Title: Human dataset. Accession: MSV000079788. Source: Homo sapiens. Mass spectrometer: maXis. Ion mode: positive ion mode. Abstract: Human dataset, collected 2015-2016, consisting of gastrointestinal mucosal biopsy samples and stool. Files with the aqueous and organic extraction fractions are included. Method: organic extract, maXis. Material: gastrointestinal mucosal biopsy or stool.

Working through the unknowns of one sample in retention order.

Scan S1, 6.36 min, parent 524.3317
123.117:13[C9H15+] 124.937:11 124.997:18 184.072:100 185.074:12 227.060:11 326.308:12 341.299:18 342.353:11 362.271:12
Interpretation: Ion formula probably C25H51NO8P+. Class: Glycerophospholipids. (p = 0.57)

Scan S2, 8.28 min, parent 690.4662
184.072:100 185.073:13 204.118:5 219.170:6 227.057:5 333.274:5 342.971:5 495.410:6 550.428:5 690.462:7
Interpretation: Ion formula probably C36H69NO9P+. (p = 0.74)

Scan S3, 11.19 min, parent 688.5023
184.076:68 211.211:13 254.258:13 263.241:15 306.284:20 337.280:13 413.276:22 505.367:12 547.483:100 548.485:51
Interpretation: Precursor loses C2H8NO4P to 547.483. No formula scored well. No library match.

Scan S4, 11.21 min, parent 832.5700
146.982:13 184.074:100 185.075:11 629.553:4[C41H73O4+] 651.528:7 687.481:5 775.525:7
Interpretation: Ion C44H83NO11P+, likely [M+H]+ of C44H82NO11P; structure open. (p = 0.74).
Structure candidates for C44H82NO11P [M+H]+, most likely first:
p-isopgf2-pc, CCCCCCCCCCCCCCCC(=O)OCC(COP(=O)([O-])OCC[N+](C)(C)C)OC(=O)CCCC=CCC1C(O)CC(O)C1C=CC(O)CCCCC (22%)
CCCCCCCCCCCCCCCCOCC(COP(=O)([O-])OCC[N+](C)(C)C)OC(=O)CCCC=CCC1C2CC(OO2)C1C=CC(CCCCC)OO (7%)
CCC=CCC(O)C=CC1OC(O)CC(O)C1CC=CCCCC(=O)OC(COCCCCCCCCCCCCCCCC)COP(=O)([O-])OCC[N+](C)(C)C (3%)
something else (68%)

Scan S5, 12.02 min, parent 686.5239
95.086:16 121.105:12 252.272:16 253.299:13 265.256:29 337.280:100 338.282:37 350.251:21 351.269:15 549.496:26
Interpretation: Low-mass fragments fit 95.086 C7H11+. No formula scored well. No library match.

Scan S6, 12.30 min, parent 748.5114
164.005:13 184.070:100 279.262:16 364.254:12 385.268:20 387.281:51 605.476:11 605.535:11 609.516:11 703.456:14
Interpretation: Ion formula probably C39H75NO10P+.

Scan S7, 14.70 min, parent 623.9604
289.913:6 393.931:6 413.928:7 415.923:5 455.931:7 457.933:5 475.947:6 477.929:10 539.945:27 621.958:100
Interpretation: Reads as inorganic or metal-containing ion. (p = 0.80)

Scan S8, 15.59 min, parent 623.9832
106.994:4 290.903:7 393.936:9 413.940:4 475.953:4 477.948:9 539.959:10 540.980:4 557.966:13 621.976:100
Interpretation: Reads as inorganic or metal-containing ion. (p = 0.80)
